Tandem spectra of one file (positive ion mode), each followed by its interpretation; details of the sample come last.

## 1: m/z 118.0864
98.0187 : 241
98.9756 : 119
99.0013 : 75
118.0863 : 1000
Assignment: Best ion formula, uncertain: C5H12NO2+. Retention 1.6 min.

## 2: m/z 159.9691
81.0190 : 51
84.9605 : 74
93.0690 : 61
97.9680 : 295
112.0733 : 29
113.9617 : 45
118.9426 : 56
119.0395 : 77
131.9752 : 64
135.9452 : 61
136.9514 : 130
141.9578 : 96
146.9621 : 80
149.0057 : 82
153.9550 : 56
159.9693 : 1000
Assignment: Best ion formula, uncertain: C4H2NO4S+. This scan alone may not settle the call. Retention 1.0 min.

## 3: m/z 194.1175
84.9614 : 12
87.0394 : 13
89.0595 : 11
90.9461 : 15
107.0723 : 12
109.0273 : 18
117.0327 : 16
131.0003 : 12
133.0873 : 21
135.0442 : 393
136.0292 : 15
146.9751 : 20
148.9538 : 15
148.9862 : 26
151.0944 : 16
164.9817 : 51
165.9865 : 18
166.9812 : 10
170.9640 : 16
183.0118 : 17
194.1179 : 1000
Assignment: Best ion formula, uncertain: C11H16NO2+. (p = 0.76). Retention 0.3 min.
Peak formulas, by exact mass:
194.1179: C11H16NO2+ precursor
135.0442: C8H7O2+ (C3H9N lost)
117.0327: C8H5O+ (C3H11NO lost)
109.0273: C6H5O2+ (C5H11N lost)

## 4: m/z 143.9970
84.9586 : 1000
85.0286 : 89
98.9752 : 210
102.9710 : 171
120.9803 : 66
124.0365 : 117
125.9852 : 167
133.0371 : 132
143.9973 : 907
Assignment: Likely inorganic or metal-containing ion. (p = 0.80). Retention 1.4 min.

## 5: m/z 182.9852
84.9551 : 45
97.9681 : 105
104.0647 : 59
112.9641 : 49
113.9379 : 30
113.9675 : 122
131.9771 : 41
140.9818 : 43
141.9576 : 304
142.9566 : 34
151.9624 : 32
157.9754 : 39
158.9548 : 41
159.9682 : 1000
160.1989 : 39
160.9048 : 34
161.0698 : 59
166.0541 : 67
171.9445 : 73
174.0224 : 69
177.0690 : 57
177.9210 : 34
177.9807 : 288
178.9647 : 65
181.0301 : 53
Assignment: Likely inorganic or metal-containing ion. (p = 0.80). Retention 1.2 min.

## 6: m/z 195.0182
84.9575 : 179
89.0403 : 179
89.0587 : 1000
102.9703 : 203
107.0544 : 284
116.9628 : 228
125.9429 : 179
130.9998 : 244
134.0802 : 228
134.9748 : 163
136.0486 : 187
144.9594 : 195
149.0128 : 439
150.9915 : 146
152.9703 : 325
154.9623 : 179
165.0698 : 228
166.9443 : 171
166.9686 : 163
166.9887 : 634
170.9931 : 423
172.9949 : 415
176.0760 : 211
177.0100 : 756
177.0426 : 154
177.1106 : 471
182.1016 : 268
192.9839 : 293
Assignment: Losses from the precursor: C3H6 to 152.9703, CH2O2 to 149.0128. Formula: undetermined. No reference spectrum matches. Retention 0.9 min.

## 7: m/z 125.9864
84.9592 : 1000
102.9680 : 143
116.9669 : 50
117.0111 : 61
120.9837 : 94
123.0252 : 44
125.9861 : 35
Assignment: Reads as calcium adduct ion (CaC3H4NO2+). (p = 0.65). Retention 1.5 min.

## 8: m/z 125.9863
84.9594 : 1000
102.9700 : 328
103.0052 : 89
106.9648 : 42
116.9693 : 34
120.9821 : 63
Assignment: Reads as calcium adduct ion (CaC3H4NO2+). (p = 0.65). Retention 0.9 min.

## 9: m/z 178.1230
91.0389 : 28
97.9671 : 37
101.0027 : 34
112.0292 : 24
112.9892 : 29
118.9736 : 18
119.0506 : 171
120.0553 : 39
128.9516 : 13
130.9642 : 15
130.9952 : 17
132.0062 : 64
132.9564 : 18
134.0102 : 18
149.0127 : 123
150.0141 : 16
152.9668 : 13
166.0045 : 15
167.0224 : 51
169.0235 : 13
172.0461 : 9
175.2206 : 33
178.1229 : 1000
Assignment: Best ion formula, uncertain: C11H16NO+. This scan alone may not settle the call. Retention 1.7 min.

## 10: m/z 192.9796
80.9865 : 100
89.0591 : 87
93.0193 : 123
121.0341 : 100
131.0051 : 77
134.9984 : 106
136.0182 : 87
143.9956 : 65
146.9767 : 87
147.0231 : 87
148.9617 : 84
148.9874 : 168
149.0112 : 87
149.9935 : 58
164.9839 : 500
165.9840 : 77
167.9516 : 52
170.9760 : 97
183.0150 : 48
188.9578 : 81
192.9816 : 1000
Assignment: Losses from the precursor: CO to 164.9839. Formula: undetermined. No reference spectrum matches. Retention 1.1 min.

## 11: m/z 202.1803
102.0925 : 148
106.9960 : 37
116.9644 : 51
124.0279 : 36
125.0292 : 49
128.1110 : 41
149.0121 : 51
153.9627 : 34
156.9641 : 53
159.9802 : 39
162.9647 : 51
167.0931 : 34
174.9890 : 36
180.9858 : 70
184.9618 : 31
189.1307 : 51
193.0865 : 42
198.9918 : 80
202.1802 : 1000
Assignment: Best ion formula, uncertain: C11H24NO2+. Retention 0.3 min.

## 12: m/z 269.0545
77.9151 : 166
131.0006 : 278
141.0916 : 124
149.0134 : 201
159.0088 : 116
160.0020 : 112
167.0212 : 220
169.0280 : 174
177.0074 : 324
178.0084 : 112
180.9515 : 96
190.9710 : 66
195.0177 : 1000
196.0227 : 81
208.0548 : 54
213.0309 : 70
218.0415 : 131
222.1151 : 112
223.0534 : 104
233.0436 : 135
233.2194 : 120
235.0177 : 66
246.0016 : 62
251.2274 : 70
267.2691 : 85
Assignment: Likely metal adduct ion. This scan alone may not settle the call. (p = 0.75). Retention 1.0 min.

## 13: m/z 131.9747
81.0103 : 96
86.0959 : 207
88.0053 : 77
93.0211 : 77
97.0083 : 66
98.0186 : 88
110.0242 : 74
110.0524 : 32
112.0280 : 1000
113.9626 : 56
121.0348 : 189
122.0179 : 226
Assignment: Reads as iron adduct ion (FeC2H6NO2+). This scan alone may not settle the call. (p = 0.93). Retention 2.2 min.

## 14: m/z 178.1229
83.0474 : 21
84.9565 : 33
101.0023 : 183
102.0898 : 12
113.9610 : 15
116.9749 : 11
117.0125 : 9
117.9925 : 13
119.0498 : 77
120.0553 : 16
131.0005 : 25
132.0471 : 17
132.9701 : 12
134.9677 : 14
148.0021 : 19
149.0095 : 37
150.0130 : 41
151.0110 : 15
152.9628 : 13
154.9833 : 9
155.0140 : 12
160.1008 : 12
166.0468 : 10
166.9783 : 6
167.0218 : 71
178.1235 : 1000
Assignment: Best ion formula, uncertain: C11H16NO+. This scan alone may not settle the call. Retention 0.3 min.

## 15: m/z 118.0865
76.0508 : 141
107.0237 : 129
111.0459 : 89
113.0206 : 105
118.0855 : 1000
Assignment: Best ion formula, uncertain: C5H12NO2+. Retention 2.0 min.

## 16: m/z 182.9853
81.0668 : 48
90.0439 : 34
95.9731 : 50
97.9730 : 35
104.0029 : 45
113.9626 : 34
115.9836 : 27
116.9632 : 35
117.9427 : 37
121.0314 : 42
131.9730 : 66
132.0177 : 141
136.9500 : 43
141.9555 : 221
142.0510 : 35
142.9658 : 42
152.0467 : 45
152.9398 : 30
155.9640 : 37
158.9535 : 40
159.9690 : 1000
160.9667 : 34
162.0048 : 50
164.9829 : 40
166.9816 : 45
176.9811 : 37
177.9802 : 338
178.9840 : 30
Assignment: Likely inorganic or metal-containing ion. (p = 0.80). Retention 0.7 min.

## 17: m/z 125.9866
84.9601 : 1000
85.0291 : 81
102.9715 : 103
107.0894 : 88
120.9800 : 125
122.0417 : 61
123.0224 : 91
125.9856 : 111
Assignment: Reads as calcium adduct ion (CaC3H4NO2+). (p = 0.65). Retention 0.4 min.

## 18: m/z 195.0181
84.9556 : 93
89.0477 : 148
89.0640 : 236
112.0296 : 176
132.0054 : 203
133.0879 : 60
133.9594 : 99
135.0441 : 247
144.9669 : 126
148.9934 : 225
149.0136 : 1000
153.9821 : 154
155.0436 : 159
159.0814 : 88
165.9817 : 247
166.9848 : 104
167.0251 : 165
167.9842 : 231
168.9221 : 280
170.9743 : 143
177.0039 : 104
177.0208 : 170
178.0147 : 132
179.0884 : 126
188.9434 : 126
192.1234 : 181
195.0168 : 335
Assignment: Likely inorganic or metal-containing ion. This scan alone may not settle the call. (p = 0.61). Retention 1.4 min.

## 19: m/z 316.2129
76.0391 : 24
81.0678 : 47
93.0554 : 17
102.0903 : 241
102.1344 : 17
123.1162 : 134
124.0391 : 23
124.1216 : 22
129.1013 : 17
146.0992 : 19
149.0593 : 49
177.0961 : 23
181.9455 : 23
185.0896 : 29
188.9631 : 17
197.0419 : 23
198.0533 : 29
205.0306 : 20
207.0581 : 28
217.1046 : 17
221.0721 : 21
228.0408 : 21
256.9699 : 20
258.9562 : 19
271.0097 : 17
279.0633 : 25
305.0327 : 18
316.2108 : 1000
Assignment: Best ion formula, uncertain: C16H30NO5+. This scan alone may not settle the call. (p = 0.72). Retention 2.0 min.
Peak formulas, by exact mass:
316.2108: C16H30NO5+ precursor
149.0593: C9H9O2+
124.0391: C6H6NO2+
123.1162: C9H15+
102.0903: C5H12NO+
93.0554: C3H9O3+
76.0391: C2H6NO2+
Ranked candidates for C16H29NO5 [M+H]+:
0.24 COC(=O)CCC(=O)OCCN1C(C)(C)CC(O)CC1(C)C
0.09 C=C(CC(=O)OC)OOCCN1C(C)(C)CC(O)CC1(C)C
0.67 other

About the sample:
MS platform: maXis
Sample metadata: run type: blank
Title: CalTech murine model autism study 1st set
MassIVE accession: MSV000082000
